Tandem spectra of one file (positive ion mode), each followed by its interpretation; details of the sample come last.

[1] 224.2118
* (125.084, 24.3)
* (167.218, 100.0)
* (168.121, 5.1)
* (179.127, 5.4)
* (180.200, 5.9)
The ion is C13H26N3+. A better scan would help confirm this. Much of the strong signal is not assigned to this ion. It comes off at 4655 s.

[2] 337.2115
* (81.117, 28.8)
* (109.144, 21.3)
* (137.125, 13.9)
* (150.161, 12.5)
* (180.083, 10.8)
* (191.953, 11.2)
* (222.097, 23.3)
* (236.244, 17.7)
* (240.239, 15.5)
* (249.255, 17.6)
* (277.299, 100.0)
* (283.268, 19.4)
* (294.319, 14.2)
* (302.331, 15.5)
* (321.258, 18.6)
Best ion formula, uncertain: C18H29N2O4+. A better scan would help confirm this. Much of the strong signal is not assigned to this ion. It comes off at 4656 s.

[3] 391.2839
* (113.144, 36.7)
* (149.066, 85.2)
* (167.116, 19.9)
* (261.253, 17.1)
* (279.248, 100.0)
Best ion formula, uncertain: C24H39O4+. A better scan would help confirm this. Much of the strong signal is not assigned to this ion. It comes off at 4666 s.

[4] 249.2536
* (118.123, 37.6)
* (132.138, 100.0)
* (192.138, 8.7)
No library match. No formula scored well. By mass alone: 132.138 C7H18NO+, 118.123 C6H16NO+. It comes off at 4666 s.

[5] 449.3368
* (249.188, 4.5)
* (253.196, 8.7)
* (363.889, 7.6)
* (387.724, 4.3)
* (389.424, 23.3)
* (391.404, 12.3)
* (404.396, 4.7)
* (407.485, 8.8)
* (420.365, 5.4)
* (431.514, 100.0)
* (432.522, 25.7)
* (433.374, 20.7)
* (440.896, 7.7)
Best ion formula, uncertain: C26H45N2O4+. A better scan would help confirm this. Much of the strong signal is not assigned to this ion. It comes off at 4682 s.

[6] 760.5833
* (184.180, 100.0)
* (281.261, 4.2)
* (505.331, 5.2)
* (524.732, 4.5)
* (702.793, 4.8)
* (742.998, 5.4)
Best ion formula, uncertain: C42H83NO8P+. A better scan would help confirm this. Much of the strong signal is not assigned to this ion. It comes off at 4683 s.

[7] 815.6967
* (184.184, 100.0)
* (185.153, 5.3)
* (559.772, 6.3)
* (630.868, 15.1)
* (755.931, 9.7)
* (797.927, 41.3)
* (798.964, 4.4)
Best ion formula, uncertain: C47H96N2O6P+. A better scan would help confirm this. It comes off at 4687 s.

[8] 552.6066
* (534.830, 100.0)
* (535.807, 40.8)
Best ion formula, uncertain: C37H78NO+. A better scan would help confirm this. It comes off at 4690 s.

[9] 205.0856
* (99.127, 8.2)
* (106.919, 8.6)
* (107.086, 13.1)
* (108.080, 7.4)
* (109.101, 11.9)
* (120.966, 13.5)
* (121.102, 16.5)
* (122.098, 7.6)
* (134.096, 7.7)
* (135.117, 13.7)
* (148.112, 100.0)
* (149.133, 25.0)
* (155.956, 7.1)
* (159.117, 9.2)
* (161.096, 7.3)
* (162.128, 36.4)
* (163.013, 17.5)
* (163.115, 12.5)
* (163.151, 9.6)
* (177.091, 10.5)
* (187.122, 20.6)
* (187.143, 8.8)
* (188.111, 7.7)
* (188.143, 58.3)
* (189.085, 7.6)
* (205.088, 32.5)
Best ion formula, uncertain: C12H13O3+. A better scan would help confirm this. It comes off at 4691 s.

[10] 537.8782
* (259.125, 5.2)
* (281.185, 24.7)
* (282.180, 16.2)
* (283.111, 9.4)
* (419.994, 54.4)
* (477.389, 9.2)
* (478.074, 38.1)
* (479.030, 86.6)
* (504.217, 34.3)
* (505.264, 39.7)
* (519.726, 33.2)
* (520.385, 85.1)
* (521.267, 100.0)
Reads as inorganic or metal-containing ion. A better scan would help confirm this. Confidence 0.78. It comes off at 4694 s.

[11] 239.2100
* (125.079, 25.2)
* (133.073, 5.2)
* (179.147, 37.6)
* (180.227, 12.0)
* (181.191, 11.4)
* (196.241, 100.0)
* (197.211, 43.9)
The ion is C14H27N2O+. A better scan would help confirm this. Much of the strong signal is not assigned to this ion. It comes off at 4694 s.

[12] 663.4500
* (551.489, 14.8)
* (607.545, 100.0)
The ion is C42H64O4P+. A better scan would help confirm this. Much of the strong signal is not assigned to this ion. It comes off at 4700 s.

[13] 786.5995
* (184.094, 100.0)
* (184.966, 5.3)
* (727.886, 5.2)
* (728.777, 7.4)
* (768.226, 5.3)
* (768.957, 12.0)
Best ion formula, uncertain: C44H85NO8P+. A better scan would help confirm this. It comes off at 4703 s.

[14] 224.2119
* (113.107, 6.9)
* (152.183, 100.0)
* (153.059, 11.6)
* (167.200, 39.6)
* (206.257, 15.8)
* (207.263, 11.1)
The ion is C13H26N3+. A better scan would help confirm this. Much of the strong signal is not assigned to this ion. It comes off at 4716 s.

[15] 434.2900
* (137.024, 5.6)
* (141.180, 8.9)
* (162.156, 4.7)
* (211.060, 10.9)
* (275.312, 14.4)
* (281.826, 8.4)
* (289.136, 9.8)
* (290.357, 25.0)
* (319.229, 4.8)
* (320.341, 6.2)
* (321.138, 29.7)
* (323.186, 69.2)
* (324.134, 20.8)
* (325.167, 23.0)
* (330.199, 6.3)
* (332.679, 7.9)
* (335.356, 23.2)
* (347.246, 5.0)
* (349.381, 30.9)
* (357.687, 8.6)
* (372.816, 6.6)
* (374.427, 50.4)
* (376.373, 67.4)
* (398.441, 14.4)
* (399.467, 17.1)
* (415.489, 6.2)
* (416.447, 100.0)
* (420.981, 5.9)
Best ion formula, uncertain: C25H40NO5+. A better scan would help confirm this. Much of the strong signal is not assigned to this ion. It comes off at 4723 s.

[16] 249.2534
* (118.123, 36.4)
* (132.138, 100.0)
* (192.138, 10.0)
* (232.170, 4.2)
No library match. No formula scored well. By mass alone: 132.138 C7H18NO+, 118.123 C6H16NO+. It comes off at 4727 s.

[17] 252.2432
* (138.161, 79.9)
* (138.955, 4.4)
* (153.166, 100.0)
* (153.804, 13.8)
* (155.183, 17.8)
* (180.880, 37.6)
The ion is C15H30N3+. A better scan would help confirm this. Much of the strong signal is not assigned to this ion. It comes off at 4734 s.

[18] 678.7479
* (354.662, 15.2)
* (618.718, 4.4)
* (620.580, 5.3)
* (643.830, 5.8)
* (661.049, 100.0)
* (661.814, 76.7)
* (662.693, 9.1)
Reads as inorganic or metal-containing ion. A better scan would help confirm this. Confidence 0.77. It comes off at 4736 s.

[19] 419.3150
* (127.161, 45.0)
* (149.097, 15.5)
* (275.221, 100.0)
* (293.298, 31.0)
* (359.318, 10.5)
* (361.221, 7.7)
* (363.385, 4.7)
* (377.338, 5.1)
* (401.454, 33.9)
Best ion formula, uncertain: C26H43O4+. It comes off at 4739 s.

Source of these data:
Organism: Homo sapiens
Acquired on: LTQ Orbitrap Velos
Treatment: icMERS-CoV infection
Time: 12 h
Material: primary human airway epithelial cells
Method: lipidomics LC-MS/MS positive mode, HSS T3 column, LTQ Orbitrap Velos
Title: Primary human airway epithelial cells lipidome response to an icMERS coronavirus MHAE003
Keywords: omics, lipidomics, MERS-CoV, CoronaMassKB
